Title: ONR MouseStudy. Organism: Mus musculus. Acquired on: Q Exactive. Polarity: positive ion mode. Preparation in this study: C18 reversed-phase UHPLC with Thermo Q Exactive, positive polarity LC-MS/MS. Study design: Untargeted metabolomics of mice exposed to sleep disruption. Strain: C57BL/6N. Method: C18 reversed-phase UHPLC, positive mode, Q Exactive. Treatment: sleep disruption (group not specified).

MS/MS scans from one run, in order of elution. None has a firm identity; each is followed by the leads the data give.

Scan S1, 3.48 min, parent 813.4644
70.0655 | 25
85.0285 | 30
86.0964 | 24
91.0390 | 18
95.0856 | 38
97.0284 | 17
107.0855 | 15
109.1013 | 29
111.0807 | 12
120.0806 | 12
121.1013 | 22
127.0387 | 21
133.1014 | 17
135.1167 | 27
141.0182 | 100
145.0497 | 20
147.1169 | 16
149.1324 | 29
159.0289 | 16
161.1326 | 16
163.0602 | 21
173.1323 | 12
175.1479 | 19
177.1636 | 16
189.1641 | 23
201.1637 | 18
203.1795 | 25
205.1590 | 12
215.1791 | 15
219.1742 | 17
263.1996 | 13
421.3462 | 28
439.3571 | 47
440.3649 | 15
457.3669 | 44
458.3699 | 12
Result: Small ions: 173.1323 C13H17+, 161.1326 C12H17+, 149.1324 C11H17+, 147.1169 C11H15+, 135.1167 C10H15+, 133.1014 C10H13+, 121.1013 C9H13+, 120.0806 C8H10N+, 111.0807 C7H11O+, 109.1013 C8H13+, 107.0855 C8H11+, 95.0856 C7H11+, 91.0390 C3H7O3+, 86.0964 C5H12N+, 85.0285 C4H5O2+, 70.0655 C4H8N+. Often a marker: 86.0964 (leucine or isoleucine immonium), 70.0655 (proline immonium); isomers are possible.

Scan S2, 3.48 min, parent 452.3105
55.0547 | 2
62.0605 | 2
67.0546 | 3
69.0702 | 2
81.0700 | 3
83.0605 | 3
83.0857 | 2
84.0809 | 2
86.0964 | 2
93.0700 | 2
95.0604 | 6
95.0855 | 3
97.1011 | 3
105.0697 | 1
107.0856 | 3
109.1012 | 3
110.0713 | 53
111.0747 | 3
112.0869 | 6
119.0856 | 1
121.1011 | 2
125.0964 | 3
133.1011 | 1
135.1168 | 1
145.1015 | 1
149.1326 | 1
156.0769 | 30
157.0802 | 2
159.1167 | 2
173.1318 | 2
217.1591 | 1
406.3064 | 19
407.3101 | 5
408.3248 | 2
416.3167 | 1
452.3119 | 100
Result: Likely formula C24H41N3O5 ([M+H]+, ion C24H42N3O5+). Likely class: Carboxylic acids and derivatives. (p = 0.88).
Candidates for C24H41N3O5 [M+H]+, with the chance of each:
- O=C(O)CCCCCCCCCCCCCCCCC(=O)NC(Cc1cnc[nH]1)C(=O)O (in silico): 9%
- O=C(CCCCCCCC1OC1CCCCCCCCO)NC(Cc1cnc[nH]1)C(=O)O (in silico): 5%
- other: 86%
Fragment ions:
- 62.0605 C2H8NO+
- 67.0546 C5H7+
- 81.0700 C6H9+
- 83.0605 C4H7N2+
- 95.0604 C5H7N2+
- 95.0855 C7H11+
- 97.1011 C7H13+
- 107.0856 C8H11+
- 109.1012 C8H13+
- 110.0713 C5H8N3+
- 112.0869 C5H10N3+
- 121.1011 C9H13+
- 125.0964 C8H13O+
- 156.0769 C6H10N3O2+
- 406.3064 C23H40N3O3+
- 408.3248 C23H42N3O3+
- 452.3119 C24H42N3O5+ (precursor)

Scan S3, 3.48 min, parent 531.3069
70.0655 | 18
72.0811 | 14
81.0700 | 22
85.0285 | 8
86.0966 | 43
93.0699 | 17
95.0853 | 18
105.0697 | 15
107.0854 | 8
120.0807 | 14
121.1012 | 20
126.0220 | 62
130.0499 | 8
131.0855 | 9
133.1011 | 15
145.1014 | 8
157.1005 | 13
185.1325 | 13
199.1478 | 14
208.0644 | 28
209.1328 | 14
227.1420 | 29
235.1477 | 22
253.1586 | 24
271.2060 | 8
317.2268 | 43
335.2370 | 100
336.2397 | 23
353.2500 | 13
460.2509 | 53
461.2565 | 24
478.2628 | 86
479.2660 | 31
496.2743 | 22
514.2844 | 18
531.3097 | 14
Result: Tentatively 7-oxo-taurodeoxycholate, CC(CCC(=O)NCCS(=O)(=O)O)C1CCC2C3C(=O)CC4CC(O)CCC4(C)C3CC(O)C12C or a related isomer (C26H43NO7S, [M+NH4]+). (p = 0.50).
Candidates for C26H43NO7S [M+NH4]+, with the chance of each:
- 7-oxo-taurodeoxycholate, CC(CCC(=O)NCCS(=O)(=O)O)C1CCC2C3C(=O)CC4CC(O)CCC4(C)C3CC(O)C12C: 39%
- other: 61%
Fragment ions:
- 70.0655 C4H8N+
- 72.0811 C4H10N+
- 81.0700 C6H9+
- 85.0285 C4H5O2+
- 86.0966 C5H12N+
- 93.0699 C7H9+
- 95.0853 C7H11+
- 105.0697 C8H9+
- 107.0854 C8H11+
- 120.0807 C8H10N+
- 121.1012 C9H13+
- 126.0220 C2H8NO3S+
- 130.0499 C5H8NO3+
- 131.0855 C10H11+
- 133.1011 C10H13+
- 145.1014 C11H13+
- 157.1005 C12H13+
- 185.1325 C14H17+
- 199.1478 C15H19+
- 208.0644 C7H14NO4S+
- 227.1420 C16H19O+
- 271.2060 C19H27O+
- 353.2500 C21H37O2S+
- 460.2509 C26H38NO4S+
- 478.2628 C26H40NO5S+
- 496.2743 C26H42NO6S+
- 514.2844 C26H44NO7S+
- 531.3097 C26H47N2O7S+ (precursor)

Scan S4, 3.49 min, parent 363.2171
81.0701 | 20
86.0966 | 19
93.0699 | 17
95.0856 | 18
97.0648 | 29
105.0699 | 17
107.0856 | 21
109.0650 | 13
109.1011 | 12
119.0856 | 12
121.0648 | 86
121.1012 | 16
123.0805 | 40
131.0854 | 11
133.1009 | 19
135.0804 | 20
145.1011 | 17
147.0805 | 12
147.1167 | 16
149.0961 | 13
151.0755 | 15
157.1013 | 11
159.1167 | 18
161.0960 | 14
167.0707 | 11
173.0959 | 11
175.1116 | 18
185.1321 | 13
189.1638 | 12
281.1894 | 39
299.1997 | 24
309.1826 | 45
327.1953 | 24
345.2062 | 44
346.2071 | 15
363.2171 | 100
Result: Candidate ion formulas, none certain: C22H27N4O+ (95% of fragment height). Losses from the precursor: H2O to 345.2062, 2 H2O to 327.1953. Small ions: 159.1167 C12H15+, 157.1013 C12H13+, 147.1167 C11H15+, 145.1011 C11H13+, 133.1009 C10H13+, 131.0854 C10H11+, 121.1012 C9H13+, 119.0856 C9H11+, 109.1011 C8H13+, 107.0856 C8H11+, 105.0699 C8H9+, 95.0856 C7H11+, 93.0699 C7H9+, 86.0966 C5H12N+, 81.0701 C6H9+. Often a marker: 86.0966 (leucine or isoleucine immonium); isomers are possible.

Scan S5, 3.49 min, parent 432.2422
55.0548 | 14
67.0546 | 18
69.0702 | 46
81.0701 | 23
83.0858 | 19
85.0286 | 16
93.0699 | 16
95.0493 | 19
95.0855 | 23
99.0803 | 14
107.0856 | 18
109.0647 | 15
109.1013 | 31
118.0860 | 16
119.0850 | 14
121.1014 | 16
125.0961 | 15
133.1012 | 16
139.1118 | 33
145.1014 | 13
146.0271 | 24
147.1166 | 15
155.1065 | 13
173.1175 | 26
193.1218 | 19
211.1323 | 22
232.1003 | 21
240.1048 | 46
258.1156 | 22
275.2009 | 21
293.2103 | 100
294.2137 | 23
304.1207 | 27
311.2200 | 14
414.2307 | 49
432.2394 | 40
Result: Tentative composition C21H38NO6S+. A better scan would help confirm this. (p = 0.68).
Fragment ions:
- 55.0548 C4H7+
- 67.0546 C5H7+
- 69.0702 C5H9+
- 81.0701 C6H9+
- 83.0858 C6H11+
- 85.0286 C4H5O2+
- 93.0699 C7H9+
- 95.0493 C6H7O+
- 95.0855 C7H11+
- 99.0803 C6H11O+
- 107.0856 C8H11+
- 109.0647 C7H9O+
- 109.1013 C8H13+
- 118.0860 C5H12NO2+
- 119.0850 C9H11+
- 121.1014 C9H13+
- 125.0961 C8H13O+
- 133.1012 C10H13+
- 139.1118 C9H15O+
- 145.1014 C11H13+
- 146.0271 C5H8NO2S+
- 147.1166 C11H15+
- 155.1065 C9H15O2+
- 173.1175 C9H17O3+
- 193.1218 C12H17O2+
- 211.1323 C12H19O3+
- 232.1003 C10H18NO3S+
- 240.1048 C12H18NO2S+
- 258.1156 C12H20NO3S+
- 275.2009 C18H27O2+
- 293.2103 C18H29O3+
- 304.1207 C13H22NO5S+
- 311.2200 C18H31O4+
- 414.2307 C21H36NO5S+
- 432.2394 C21H38NO6S+ (precursor)

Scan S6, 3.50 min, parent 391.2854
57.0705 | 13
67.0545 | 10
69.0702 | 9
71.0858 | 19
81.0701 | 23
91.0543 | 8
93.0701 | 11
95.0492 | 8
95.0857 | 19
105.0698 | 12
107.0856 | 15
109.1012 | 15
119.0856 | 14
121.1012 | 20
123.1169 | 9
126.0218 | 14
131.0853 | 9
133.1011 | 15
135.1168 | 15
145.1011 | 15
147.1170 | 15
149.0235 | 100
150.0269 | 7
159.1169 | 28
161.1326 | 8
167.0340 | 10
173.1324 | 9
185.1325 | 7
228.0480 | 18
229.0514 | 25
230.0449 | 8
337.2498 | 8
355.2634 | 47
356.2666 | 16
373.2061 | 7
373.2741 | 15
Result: Tentative composition C24H39O4+. (p = 0.69).
Candidates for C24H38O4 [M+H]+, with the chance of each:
- 3beta,7beta-Dihydroxychol-5-en-24-oic Acid, CC(CCC(=O)O)C1CCC2C3C(O)C=C4CC(O)CCC4(C)C3CCC12C: 18%
- 3beta,6beta-Dihydroxychol-4-en-24-oic Acid, CC(CCC(=O)O)C1CCC2C3CC(O)C4=CC(O)CCC4(C)C3CCC12C: 16%
- 3beta-Hydroxy-11-oxo-5beta-cholan-24-oic Acid, CC(CCC(=O)O)C1CCC2C3CCC4CC(O)CCC4(C)C3C(=O)CC12C: 5%
- CC(CCC(=O)O)C1CCC2C3CCC4=CC(O)CCC4(C)C3(O)CCC12C: 4%
- CC(CCC(=O)O)C1CCC2C3C4OC4C4CC(O)CCC4(C)C3CCC12C: 4%
- other: 53%
Fragment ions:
- 57.0705 C4H9+
- 67.0545 C5H7+
- 69.0702 C5H9+
- 71.0858 C5H11+
- 81.0701 C6H9+
- 91.0543 C7H7+
- 93.0701 C7H9+
- 95.0492 C6H7O+
- 95.0857 C7H11+
- 105.0698 C8H9+
- 107.0856 C8H11+
- 109.1012 C8H13+
- 119.0856 C9H11+
- 121.1012 C9H13+
- 123.1169 C9H15+
- 131.0853 C10H11+
- 133.1011 C10H13+
- 135.1168 C10H15+
- 145.1011 C11H13+
- 147.1170 C11H15+
- 149.0235 C8H5O3+
- 159.1169 C12H15+
- 161.1326 C12H17+
- 167.0340 C8H7O4+
- 173.1324 C13H17+
- 185.1325 C14H17+
- 355.2634 C24H35O2+
- 373.2741 C24H37O3+

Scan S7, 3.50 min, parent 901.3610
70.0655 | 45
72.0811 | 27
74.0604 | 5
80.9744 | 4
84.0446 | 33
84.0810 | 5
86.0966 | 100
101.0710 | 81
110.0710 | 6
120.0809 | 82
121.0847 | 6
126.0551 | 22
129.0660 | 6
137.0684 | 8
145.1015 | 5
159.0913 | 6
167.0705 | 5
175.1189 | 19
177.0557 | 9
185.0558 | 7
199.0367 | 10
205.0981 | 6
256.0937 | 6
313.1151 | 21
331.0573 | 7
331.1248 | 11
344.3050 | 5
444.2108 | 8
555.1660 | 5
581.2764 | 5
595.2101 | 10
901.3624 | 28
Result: Small ions: 159.0913 C10H11N2+, 145.1015 C11H13+, 120.0809 C8H10N+, 110.0710 C5H8N3+, 101.0710 C4H9N2O+, 86.0966 C5H12N+, 84.0810 C5H10N+, 84.0446 C4H6NO+, 72.0811 C4H10N+, 70.0655 C4H8N+. Often a marker: 120.0809 (phenylalanine immonium), 86.0966 (leucine or isoleucine immonium), 84.0446 (glutamate or glutamine fragment); isomers are possible.

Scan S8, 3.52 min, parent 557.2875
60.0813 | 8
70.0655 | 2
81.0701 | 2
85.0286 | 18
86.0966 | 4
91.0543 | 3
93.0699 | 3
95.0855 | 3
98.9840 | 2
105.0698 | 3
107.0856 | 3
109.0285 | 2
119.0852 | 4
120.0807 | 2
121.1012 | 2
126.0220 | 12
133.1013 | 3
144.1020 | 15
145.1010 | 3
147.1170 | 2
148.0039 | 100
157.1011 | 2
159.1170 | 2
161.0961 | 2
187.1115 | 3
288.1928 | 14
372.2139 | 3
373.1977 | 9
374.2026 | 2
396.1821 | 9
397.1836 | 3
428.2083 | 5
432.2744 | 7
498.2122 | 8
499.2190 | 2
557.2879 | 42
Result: Small ions: 85.0286 C4H5O2+, 60.0813 C3H10N+. Often a marker: 85.0286 (the acylcarnitine marker); isomers are possible.
